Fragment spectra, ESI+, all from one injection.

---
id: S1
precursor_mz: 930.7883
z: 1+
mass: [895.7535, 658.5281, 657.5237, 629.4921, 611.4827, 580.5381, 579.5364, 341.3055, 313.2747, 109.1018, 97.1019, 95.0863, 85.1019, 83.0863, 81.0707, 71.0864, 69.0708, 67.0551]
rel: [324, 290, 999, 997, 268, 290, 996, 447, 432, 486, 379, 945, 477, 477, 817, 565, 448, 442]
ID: Neutral losses: H2O + NH3 to 895.7535. By mass alone: 109.1018 C8H13+, 97.1019 C7H13+, 95.0863 C7H11+, 85.1019 C6H13+, 83.0863 C6H11+, 81.0707 C6H9+, 71.0864 C5H11+, 69.0708 C5H9+, 67.0551 C5H7+. Observed at 15.7 min.

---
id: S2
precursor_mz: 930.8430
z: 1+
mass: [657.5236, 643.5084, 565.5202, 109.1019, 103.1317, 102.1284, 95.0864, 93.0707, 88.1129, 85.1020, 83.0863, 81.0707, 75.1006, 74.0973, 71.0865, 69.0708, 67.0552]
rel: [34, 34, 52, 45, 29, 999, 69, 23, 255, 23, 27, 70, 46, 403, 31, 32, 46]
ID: Ion formula probably C59H112NO6+. This scan alone may not settle the call. Observed at 16.3 min.
Assigned peaks: 565.5202 C36H69O4+; 109.1019 C8H13+; 95.0864 C7H11+; 81.0707 C6H9+; 67.0552 C5H7+

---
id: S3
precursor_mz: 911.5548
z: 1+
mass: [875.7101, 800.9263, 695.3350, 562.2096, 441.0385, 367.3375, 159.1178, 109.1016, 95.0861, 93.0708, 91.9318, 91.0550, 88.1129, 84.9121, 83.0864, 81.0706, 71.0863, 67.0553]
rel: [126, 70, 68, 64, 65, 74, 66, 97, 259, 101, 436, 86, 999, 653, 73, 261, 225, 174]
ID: By mass alone: 159.1178 C12H15+, 109.1016 C8H13+, 95.0861 C7H11+, 93.0708 C7H9+, 91.0550 C7H7+, 88.1129 C5H14N+, 83.0864 C6H11+, 81.0706 C6H9+, 71.0863 C5H11+, 67.0553 C5H7+. Observed at 15.8 min.

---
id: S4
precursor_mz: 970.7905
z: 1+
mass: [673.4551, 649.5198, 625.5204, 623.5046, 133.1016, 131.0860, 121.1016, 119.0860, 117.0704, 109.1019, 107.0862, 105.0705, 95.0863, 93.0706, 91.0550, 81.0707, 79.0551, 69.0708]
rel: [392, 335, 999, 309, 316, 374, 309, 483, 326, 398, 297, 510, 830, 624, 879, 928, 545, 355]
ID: Ion formula probably C63H104NO6+. Class: Glycerolipids. Observed at 15.8 min.
Assigned peaks: 673.4551 C43H61O6+; 649.5198 C43H69O4+; 625.5204 C41H69O4+; 623.5046 C41H67O4+; 133.1016 C10H13+; 131.0860 C10H11+; 121.1016 C9H13+; 119.0860 C9H11+; 117.0704 C9H9+; 109.1019 C8H13+; 107.0862 C8H11+; 105.0705 C8H9+; 95.0863 C7H11+; 93.0706 C7H9+; 91.0550 C7H7+; 81.0707 C6H9+; 79.0551 C6H7+; 69.0708 C5H9+

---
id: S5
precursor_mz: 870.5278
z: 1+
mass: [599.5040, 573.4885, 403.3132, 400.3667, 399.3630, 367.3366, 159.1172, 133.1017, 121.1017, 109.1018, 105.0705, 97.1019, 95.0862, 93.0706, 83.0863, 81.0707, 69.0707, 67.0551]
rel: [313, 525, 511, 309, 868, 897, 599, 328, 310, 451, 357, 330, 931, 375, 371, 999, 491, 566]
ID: By mass alone: 133.1017 C10H13+, 121.1017 C9H13+, 109.1018 C8H13+, 105.0705 C8H9+, 97.1019 C7H13+, 95.0862 C7H11+, 93.0706 C7H9+, 83.0863 C6H11+, 81.0707 C6H9+, 69.0707 C5H9+, 67.0551 C5H7+. Observed at 15.8 min.

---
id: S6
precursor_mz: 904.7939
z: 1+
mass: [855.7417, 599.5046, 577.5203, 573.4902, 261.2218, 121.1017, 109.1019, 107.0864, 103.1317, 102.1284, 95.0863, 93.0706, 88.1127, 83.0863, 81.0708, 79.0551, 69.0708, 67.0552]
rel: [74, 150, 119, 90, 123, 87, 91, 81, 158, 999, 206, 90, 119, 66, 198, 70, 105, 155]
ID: Ion formula probably C56H106NO7+. This scan alone may not settle the call. Observed at 15.9 min.
Assigned peaks: 577.5203 C37H69O4+; 573.4902 C37H65O4+; 261.2218 C18H29O+; 121.1017 C9H13+; 109.1019 C8H13+; 107.0864 C8H11+; 95.0863 C7H11+; 93.0706 C7H9+; 83.0863 C6H11+; 81.0708 C6H9+; 79.0551 C6H7+; 69.0708 C5H9+; 67.0552 C5H7+

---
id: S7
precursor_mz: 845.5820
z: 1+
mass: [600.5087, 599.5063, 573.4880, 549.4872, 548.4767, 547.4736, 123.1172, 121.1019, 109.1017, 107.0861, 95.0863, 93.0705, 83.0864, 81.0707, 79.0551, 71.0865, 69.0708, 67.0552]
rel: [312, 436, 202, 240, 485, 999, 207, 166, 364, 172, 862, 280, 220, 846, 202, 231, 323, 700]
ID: By mass alone: 123.1172 C9H15+, 121.1019 C9H13+, 109.1017 C8H13+, 107.0861 C8H11+, 95.0863 C7H11+, 93.0705 C7H9+, 83.0864 C6H11+, 81.0707 C6H9+, 79.0551 C6H7+, 71.0865 C5H11+, 69.0708 C5H9+, 67.0552 C5H7+. Observed at 15.9 min.

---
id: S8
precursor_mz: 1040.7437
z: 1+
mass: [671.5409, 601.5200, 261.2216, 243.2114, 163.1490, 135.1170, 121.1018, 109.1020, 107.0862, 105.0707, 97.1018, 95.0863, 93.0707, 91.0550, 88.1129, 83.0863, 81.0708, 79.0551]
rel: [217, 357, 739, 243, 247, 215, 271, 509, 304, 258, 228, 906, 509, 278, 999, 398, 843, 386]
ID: By mass alone: 163.1490 C12H19+, 121.1018 C9H13+, 109.1020 C8H13+, 107.0862 C8H11+, 105.0707 C8H9+, 97.1018 C7H13+, 95.0863 C7H11+, 93.0707 C7H9+, 91.0550 C7H7+, 88.1129 C5H14N+, 83.0863 C6H11+, 81.0708 C6H9+, 79.0551 C6H7+. Often a marker: 91.0550 (benzyl or tropylium); isomers are possible. Observed at 15.7 min.

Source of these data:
Organism or sample type: Homo sapiens
Acquired on: Q-Exactive
Preparation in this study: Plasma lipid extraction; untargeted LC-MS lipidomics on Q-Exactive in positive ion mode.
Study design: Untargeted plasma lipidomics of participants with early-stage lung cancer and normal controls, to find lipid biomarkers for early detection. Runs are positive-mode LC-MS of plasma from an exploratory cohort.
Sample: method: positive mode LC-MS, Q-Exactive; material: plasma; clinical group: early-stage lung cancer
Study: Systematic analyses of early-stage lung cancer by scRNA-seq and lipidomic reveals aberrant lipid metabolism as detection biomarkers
